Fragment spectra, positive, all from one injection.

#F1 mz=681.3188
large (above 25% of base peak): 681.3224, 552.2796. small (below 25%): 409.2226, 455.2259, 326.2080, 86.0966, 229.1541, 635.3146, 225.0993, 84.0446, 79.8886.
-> Small ions: 86.0966 C5H12N+, 84.0446 C4H6NO+. Ranked ion formulas (unconfirmed): C40H45N2O8+ (95% of fragment height). It comes off at 145 s.

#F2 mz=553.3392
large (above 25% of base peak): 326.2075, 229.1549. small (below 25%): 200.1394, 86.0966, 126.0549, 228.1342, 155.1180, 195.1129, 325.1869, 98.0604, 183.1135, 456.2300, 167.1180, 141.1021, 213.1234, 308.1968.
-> Small ions: 86.0966 C5H12N+. Ranked ion formulas (unconfirmed): C31H45N4O5+ (97% of fragment height). It comes off at 150 s.

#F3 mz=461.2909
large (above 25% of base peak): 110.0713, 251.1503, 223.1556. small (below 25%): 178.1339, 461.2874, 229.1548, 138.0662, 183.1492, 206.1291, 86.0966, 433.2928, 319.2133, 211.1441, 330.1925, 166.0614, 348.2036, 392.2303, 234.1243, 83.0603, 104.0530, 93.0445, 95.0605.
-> Small ions: 138.0662 C6H8N3O+, 110.0713 C5H8N3+, 86.0966 C5H12N+. It comes off at 139 s.

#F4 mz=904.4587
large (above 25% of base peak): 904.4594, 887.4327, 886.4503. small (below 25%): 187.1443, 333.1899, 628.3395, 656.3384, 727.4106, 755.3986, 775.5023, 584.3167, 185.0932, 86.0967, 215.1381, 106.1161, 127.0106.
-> Tentative composition C42H66N9O11S+. A better scan would help confirm this. Confidence 0.71. It comes off at 149 s.
Fragment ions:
- 904.4594 C42H66N9O11S+ precursor
- 887.4327 C42H63N8O11S+ (NH3 lost)
- 886.4503 C42H64N9O10S+ (H2O lost)
- 755.3986 C38H55N6O10+ (C4H11N3OS lost)
- 187.1443 C9H19N2O2+
- 86.0967 C5H12N+

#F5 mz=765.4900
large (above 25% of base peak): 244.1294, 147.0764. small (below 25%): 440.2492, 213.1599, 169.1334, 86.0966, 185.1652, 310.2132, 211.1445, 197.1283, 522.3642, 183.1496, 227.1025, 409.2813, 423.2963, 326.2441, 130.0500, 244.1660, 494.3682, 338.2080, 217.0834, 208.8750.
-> Ion C37H65N8O9+, likely [M+H]+ of C37H64N8O9; structure open. Confidence 0.76. It comes off at 162 s.
Fragment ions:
- 310.2132 C16H28N3O3+
- 244.1294 C10H18N3O4+
- 227.1025 C10H15N2O4+
- 213.1599 C11H21N2O2+
- 211.1445 C11H19N2O2+
- 197.1283 C10H17N2O2+
- 185.1652 C10H21N2O+
- 183.1496 C10H19N2O+
- 169.1334 C9H17N2O+
- 147.0764 C5H11N2O3+
- 86.0966 C5H12N+

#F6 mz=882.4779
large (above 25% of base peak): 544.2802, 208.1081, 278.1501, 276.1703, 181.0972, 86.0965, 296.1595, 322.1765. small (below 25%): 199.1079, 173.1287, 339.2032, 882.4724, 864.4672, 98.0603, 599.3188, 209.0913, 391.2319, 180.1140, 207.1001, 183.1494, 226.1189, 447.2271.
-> Precursor loses H2O to 864.4672. Small ions: 173.1287 C8H17N2O2+, 98.0603 C5H8NO+, 86.0965 C5H12N+. It comes off at 153 s.

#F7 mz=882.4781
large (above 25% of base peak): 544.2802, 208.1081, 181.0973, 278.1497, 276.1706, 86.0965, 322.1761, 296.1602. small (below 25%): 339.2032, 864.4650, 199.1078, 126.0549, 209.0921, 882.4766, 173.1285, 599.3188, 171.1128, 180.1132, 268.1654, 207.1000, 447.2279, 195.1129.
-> Precursor loses H2O to 864.4650. Small ions: 173.1285 C8H17N2O2+, 171.1128 C8H15N2O2+, 126.0549 C6H8NO2+, 86.0965 C5H12N+. It comes off at 148 s.

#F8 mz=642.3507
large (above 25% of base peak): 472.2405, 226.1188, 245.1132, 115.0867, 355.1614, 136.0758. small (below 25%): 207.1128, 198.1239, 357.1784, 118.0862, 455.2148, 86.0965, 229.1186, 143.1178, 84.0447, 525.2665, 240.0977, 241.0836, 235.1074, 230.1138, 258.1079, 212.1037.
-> Small ions: 143.1178 C7H15N2O+, 136.0758 C8H10NO+, 118.0862 C5H12NO2+, 115.0867 C5H11N2O+, 86.0965 C5H12N+. Ranked ion formulas (unconfirmed): C33H48N5O8+ (95% of fragment height). It comes off at 133 s.

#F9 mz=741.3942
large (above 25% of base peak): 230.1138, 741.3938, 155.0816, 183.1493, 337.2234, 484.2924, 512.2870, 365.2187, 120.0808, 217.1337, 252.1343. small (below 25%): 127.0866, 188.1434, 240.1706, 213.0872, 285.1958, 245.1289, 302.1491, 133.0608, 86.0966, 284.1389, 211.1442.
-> Ion C36H53N8O9+, likely [M+H]+ of C36H52N8O9; structure open. Confidence 0.85. It comes off at 147 s.
Ranked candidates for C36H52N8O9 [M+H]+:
- CCC(C)C(NC(=O)C1CCCN1C(=O)CNC(=O)C1CCCN1C(=O)C(N)Cc1ccccc1)C(=O)N1CCCC1C(=O)NC(CC(N)=O)C(=O)O 0.47
- something else 0.53
Fragment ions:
- 741.3938 C36H53N8O9+ precursor
- 285.1958 C18H25N2O+
- 284.1389 C16H18N3O2+
- 252.1343 C12H18N3O3+
- 245.1289 C14H17N2O2+
- 240.1706 C12H22N3O2+
- 230.1138 C9H16N3O4+
- 217.1337 C13H17N2O+
- 213.0872 C9H13N2O4+
- 211.1442 C11H19N2O2+
- 188.1434 C13H18N+
- 183.1493 C10H19N2O+
- 155.0816 C7H11N2O2+
- 133.0608 C4H9N2O3+
- 127.0866 C6H11N2O+
- 120.0808 C8H10N+
- 86.0966 C5H12N+

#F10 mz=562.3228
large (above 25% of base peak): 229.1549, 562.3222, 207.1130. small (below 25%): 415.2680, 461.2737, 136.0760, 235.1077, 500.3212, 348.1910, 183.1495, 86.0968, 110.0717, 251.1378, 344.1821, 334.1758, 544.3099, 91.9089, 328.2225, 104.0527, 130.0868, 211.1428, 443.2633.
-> [M+Na]+ of C26H45N5O7; a weak lead is CCC(C)C(N)C(=O)N1CCCC1C(=O)N1CCCC1C(=O)NC(CC(C)C)C(=O)NC(C(=O)O)C(C)O or something close to it. Class: Polypeptides. A better scan would help confirm this. Confidence 0.51. It comes off at 151 s.
Ranked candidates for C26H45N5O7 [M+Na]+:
- CCC(C)C(N)C(=O)N1CCCC1C(=O)N1CCCC1C(=O)NC(CC(C)C)C(=O)NC(C(=O)O)C(C)O 0.21
- CCC(C)C(N)C(=O)N1CCCC1C(=O)N1CCCC1C(=O)NC(C(=O)NC(C(=O)O)C(C)O)C(C)CC (in silico) 0.04
- CC(C)CC(N)C(=O)N1CCCC1C(=O)N1CCCC1C(=O)NC(CC(C)C)C(=O)NC(C(=O)O)C(C)O (in silico) 0.03
- CCC(C)C(NC(=O)C1CCCN1C(=O)C1CCCN1C(=O)C(N)CC(C)C)C(=O)NC(C(=O)O)C(C)O (in silico) 0.03
- something else 0.69
Fragment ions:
- 562.3222 C26H45N5NaO7+ precursor
- 500.3212 C25H43N5NaO4+ (CH2O3 lost)
- 461.2737 C22H38N4NaO5+ (C4H7NO2 lost)
- 235.1077 C12H15N2O3+
- 229.1549 C11H21N2O3+
- 207.1130 C11H15N2O2+
- 183.1495 C10H19N2O+
- 136.0760 C8H10NO+

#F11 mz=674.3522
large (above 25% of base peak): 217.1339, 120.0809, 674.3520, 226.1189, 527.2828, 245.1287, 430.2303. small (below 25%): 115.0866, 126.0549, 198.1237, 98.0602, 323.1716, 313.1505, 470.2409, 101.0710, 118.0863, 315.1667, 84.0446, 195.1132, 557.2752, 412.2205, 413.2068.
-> Likely CC(C)C(NC(=O)C(CO)NC(=O)C(CCC(N)=O)NC(=O)C1CCCN1C(=O)C1CCCN1C(=O)C(N)Cc1ccccc1)C(=O)O or a close isomer (C32H47N7O9, [M+H]+). Class: Polypeptides. Confidence 0.75. It comes off at 143 s.
Ranked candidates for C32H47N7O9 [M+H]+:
- CC(C)C(NC(=O)C(CO)NC(=O)C(CCC(N)=O)NC(=O)C1CCCN1C(=O)C1CCCN1C(=O)C(N)Cc1ccccc1)C(=O)O 0.75
- something else 0.25
Fragment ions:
- 674.3520 C32H48N7O9+ precursor
- 527.2828 C23H39N6O8+ (C9H9NO lost)
- 470.2409 C24H32N5O5+
- 430.2303 C18H32N5O7+
- 413.2068 C23H29N2O5+
- 412.2205 C18H30N5O6+
- 315.1667 C13H23N4O5+
- 245.1287 C14H17N2O2+
- 226.1189 C10H16N3O3+
- 217.1339 C13H17N2O+
- 198.1237 C9H16N3O2+
- 195.1132 C10H15N2O2+
- 126.0549 C6H8NO2+
- 120.0809 C8H10N+
- 118.0863 C5H12NO2+
- 115.0866 C5H11N2O+
- 101.0710 C4H9N2O+
- 98.0602 C5H8NO+
- 84.0446 C4H6NO+

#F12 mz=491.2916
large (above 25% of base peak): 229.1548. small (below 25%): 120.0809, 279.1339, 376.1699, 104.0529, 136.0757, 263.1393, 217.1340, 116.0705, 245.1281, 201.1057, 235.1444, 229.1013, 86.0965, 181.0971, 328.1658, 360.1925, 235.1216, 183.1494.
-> Small ions: 136.0757 C8H10NO+, 120.0809 C8H10N+, 116.0705 C5H10NO2+, 86.0965 C5H12N+. It comes off at 161 s.

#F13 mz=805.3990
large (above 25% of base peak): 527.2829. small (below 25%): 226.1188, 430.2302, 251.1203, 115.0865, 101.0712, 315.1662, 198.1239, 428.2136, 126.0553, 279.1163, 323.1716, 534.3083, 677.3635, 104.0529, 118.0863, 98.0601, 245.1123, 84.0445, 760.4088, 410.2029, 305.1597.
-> Small ions: 126.0553 C6H8NO2+, 115.0865 C5H11N2O+, 101.0712 C4H9N2O+. It comes off at 159 s.

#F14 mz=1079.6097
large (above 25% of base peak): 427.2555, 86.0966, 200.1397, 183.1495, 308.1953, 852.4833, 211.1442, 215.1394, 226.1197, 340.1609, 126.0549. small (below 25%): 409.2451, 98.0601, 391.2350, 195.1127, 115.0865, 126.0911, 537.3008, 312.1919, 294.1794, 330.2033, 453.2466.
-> [M+H]+ of C49H82N12O15; a weak lead is CCC(C)C(NC(=O)C(N)CC(N)=O)C(=O)N1CCCC1C(=O)N1CCCC1C(=O)NC(CC(C)C)C(=O)NC(C(=O)NC(CCC(N)=O)C(=O)NC(C(=O)N1CCCC1C(=O)NC(C(=O)O)C(C)C)C(C)O)C(C)O or something close to it. Confidence 0.52. It comes off at 156 s.
Fragment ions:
- 312.1919 C15H26N3O4+
- 308.1953 C12H22N9O+
- 294.1794 C11H20N9O+
- 226.1197 C10H16N3O3+
- 215.1394 C10H19N2O3+
- 211.1442 C11H19N2O2+
- 200.1397 C9H18N3O2+
- 195.1127 C10H15N2O2+
- 183.1495 C10H19N2O+
- 126.0911 C7H12NO+
- 126.0549 C6H8NO2+
- 115.0865 C5H11N2O+
- 98.0601 C5H8NO+
- 86.0966 C5H12N+

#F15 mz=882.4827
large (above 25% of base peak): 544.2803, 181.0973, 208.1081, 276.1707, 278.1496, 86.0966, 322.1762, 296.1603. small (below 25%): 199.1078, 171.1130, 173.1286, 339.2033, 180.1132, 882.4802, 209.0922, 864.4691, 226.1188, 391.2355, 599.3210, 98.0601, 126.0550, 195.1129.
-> Small ions: 173.1286 C8H17N2O2+, 171.1130 C8H15N2O2+, 126.0550 C6H8NO2+, 98.0601 C5H8NO+, 86.0966 C5H12N+. It comes off at 150 s.

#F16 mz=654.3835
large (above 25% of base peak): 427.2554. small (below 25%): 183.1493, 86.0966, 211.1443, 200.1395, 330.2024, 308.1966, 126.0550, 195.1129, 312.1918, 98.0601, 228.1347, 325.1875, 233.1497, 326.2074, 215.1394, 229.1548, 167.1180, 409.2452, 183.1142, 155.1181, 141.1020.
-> [M+H]+ of C30H51N7O9; a weak lead is CCC(C)C(NC(=O)C(N)CC(N)=O)C(=O)N1CCCC1C(=O)N1CCCC1C(=O)NC(CC(C)C)C(=O)NC(C(=O)O)C(C)O or something close to it. Class: Polypeptides. Confidence 0.51. It comes off at 144 s.
Ranked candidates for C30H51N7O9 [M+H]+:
- CCC(C)C(NC(=O)C(N)CC(N)=O)C(=O)N1CCCC1C(=O)N1CCCC1C(=O)NC(CC(C)C)C(=O)NC(C(=O)O)C(C)O 0.51
- CC(C)CC(NC(=O)C1CCCN1C(=O)C1CCCN1C(=O)C(CC(C)C)NC(=O)C(N)CC(N)=O)C(=O)NC(C(=O)O)C(C)O 0.06
- CCC(C)C(NC(=O)C1CCCN1C(=O)C1CCCN1C(=O)C(NC(=O)C(N)CC(N)=O)C(C)CC)C(=O)NC(C(=O)O)C(C)O (in silico) 0.03
- something else 0.40
Fragment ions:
- 427.2554 C20H35N4O6+
- 330.2024 C15H28N3O5+
- 325.1875 C15H25N4O4+
- 312.1918 C15H26N3O4+
- 308.1966 C16H26N3O3+
- 228.1347 C10H18N3O3+
- 211.1443 C11H19N2O2+
- 200.1395 C9H18N3O2+
- 195.1129 C10H15N2O2+
- 183.1493 C10H19N2O+
- 126.0550 C6H8NO2+
- 98.0601 C5H8NO+
- 86.0966 C5H12N+

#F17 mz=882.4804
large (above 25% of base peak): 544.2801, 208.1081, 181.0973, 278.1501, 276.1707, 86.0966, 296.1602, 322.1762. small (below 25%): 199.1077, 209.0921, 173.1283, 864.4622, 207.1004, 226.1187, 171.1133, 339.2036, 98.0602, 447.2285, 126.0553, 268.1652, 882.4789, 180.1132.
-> Small ions: 171.1133 C8H15N2O2+, 126.0553 C6H8NO2+, 98.0602 C5H8NO+, 86.0966 C5H12N+. It comes off at 151 s.

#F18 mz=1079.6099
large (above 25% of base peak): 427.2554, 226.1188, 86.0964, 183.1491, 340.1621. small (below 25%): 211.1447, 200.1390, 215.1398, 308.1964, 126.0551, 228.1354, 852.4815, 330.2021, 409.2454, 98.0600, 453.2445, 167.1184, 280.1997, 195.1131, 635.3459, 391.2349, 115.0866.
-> Tentative composition C49H83N12O15+. Confidence 0.67. It comes off at 157 s.
Fragment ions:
- 330.2021 C15H28N3O5+
- 308.1964 C16H26N3O3+
- 280.1997 C11H22N9+
- 228.1354 C10H18N3O3+
- 226.1188 C10H16N3O3+
- 215.1398 C10H19N2O3+
- 211.1447 C11H19N2O2+
- 200.1390 C9H18N3O2+
- 195.1131 C10H15N2O2+
- 183.1491 C10H19N2O+
- 167.1184 C9H15N2O+
- 126.0551 C6H8NO2+
- 115.0866 C5H11N2O+
- 98.0600 C5H8NO+
- 86.0964 C5H12N+

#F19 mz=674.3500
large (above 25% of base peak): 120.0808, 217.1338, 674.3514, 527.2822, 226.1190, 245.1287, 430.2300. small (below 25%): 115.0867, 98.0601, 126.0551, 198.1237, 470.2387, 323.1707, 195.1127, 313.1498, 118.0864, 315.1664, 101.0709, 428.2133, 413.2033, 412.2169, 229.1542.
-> Likely CC(C)C(NC(=O)C(CO)NC(=O)C(CCC(N)=O)NC(=O)C1CCCN1C(=O)C1CCCN1C(=O)C(N)Cc1ccccc1)C(=O)O or a close isomer (C32H47N7O9, [M+H]+). Confidence 0.75. It comes off at 155 s.
Ranked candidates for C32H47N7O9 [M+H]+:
- CC(C)C(NC(=O)C(CO)NC(=O)C(CCC(N)=O)NC(=O)C1CCCN1C(=O)C1CCCN1C(=O)C(N)Cc1ccccc1)C(=O)O 0.75
- something else 0.25
Fragment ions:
- 674.3514 C32H48N7O9+ precursor
- 527.2822 C23H39N6O8+ (C9H9NO lost)
- 430.2300 C18H32N5O7+
- 428.2133 C18H30N5O7+
- 413.2033 C18H29N4O7+
- 245.1287 C14H17N2O2+
- 229.1542 C11H21N2O3+
- 226.1190 C10H16N3O3+
- 217.1338 C13H17N2O+
- 198.1237 C9H16N3O2+
- 195.1127 C10H15N2O2+
- 126.0551 C6H8NO2+
- 120.0808 C8H10N+
- 118.0864 C5H12NO2+
- 115.0867 C5H11N2O+
- 101.0709 C4H9N2O+
- 98.0601 C5H8NO+

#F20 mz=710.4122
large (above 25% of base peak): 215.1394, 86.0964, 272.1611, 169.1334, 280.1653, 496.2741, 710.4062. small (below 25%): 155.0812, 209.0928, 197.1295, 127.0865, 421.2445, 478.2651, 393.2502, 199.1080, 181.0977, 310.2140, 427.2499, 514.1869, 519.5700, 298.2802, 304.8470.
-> [M+H]+ of C33H55N7O10; a weak lead is CC(C)CC(NC(=O)C(NC(=O)C1CCCN1C(=O)C(N)CCC(=O)O)C(C)C)C(=O)NCC(=O)N1CCCC1C(=O)NC(C(=O)O)C(C)C or something close to it. Confidence 0.59. It comes off at 153 s.
Ranked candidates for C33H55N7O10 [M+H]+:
- CC(C)CC(NC(=O)C(NC(=O)C1CCCN1C(=O)C(N)CCC(=O)O)C(C)C)C(=O)NCC(=O)N1CCCC1C(=O)NC(C(=O)O)C(C)C 0.59
- something else 0.41
Fragment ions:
- 710.4062 C33H56N7O10+ precursor
- 496.2741 C18H38N7O9+
- 280.1653 C14H22N3O3+
- 215.1394 C10H19N2O3+
- 209.0928 C10H13N2O3+
- 199.1080 C9H15N2O3+
- 197.1295 C10H17N2O2+
- 181.0977 C9H13N2O2+
- 169.1334 C9H17N2O+
- 155.0812 C7H11N2O2+
- 127.0865 C6H11N2O+
- 86.0964 C5H12N+

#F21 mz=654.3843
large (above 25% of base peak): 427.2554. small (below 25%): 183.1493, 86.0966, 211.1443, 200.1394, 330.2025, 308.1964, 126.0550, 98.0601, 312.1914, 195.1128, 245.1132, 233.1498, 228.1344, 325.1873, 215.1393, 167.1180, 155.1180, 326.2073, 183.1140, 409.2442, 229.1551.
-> [M+H]+ of C30H51N7O9; a weak lead is CCC(C)C(NC(=O)C(N)CC(N)=O)C(=O)N1CCCC1C(=O)N1CCCC1C(=O)NC(CC(C)C)C(=O)NC(C(=O)O)C(C)O or something close to it. Class: Polypeptides. Confidence 0.51. It comes off at 138 s.
Ranked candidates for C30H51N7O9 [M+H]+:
- CCC(C)C(NC(=O)C(N)CC(N)=O)C(=O)N1CCCC1C(=O)N1CCCC1C(=O)NC(CC(C)C)C(=O)NC(C(=O)O)C(C)O 0.51
- CC(C)CC(NC(=O)C1CCCN1C(=O)C1CCCN1C(=O)C(CC(C)C)NC(=O)C(N)CC(N)=O)C(=O)NC(C(=O)O)C(C)O 0.06
- CCC(C)C(NC(=O)C1CCCN1C(=O)C1CCCN1C(=O)C(NC(=O)C(N)CC(N)=O)C(C)CC)C(=O)NC(C(=O)O)C(C)O (in silico) 0.03
- something else 0.40
Fragment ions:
- 427.2554 C20H35N4O6+
- 330.2025 C15H28N3O5+
- 312.1914 C15H26N3O4+
- 308.1964 C16H26N3O3+
- 245.1132 C10H17N2O5+
- 233.1498 C10H21N2O4+
- 228.1344 C10H18N3O3+
- 211.1443 C11H19N2O2+
- 200.1394 C9H18N3O2+
- 195.1128 C10H15N2O2+
- 183.1493 C10H19N2O+
- 126.0550 C6H8NO2+
- 98.0601 C5H8NO+
- 86.0966 C5H12N+

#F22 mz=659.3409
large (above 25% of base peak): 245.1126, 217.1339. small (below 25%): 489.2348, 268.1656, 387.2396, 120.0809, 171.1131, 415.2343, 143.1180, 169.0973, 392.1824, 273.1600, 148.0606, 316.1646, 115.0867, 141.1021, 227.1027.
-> Likely CC(NC(=O)C(N)C(C)C)C(=O)N1CCCC1C(=O)NC(Cc1ccccc1)C(=O)N1CCCC1C(=O)NC(CCC(=O)O)C(=O)O or a close isomer (C32H46N6O9, [M+H]+). Class: Carboxylic acids and derivatives. Confidence 0.79. It comes off at 141 s.
Ranked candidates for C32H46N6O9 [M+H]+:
- CC(NC(=O)C(N)C(C)C)C(=O)N1CCCC1C(=O)NC(Cc1ccccc1)C(=O)N1CCCC1C(=O)NC(CCC(=O)O)C(=O)O 0.79
- something else 0.21
Fragment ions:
- 489.2348 C24H33N4O7+ (C8H14N2O2 lost)
- 268.1656 C13H22N3O3+
- 245.1126 C10H17N2O5+
- 217.1339 C13H17N2O+
- 120.0809 C8H10N+

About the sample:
Organisms in the study include: Pseudomonas, Bacillus
MS platform: Q Exactive
This injection: time: 24 hours
Data set: Pseud Bac timecourse
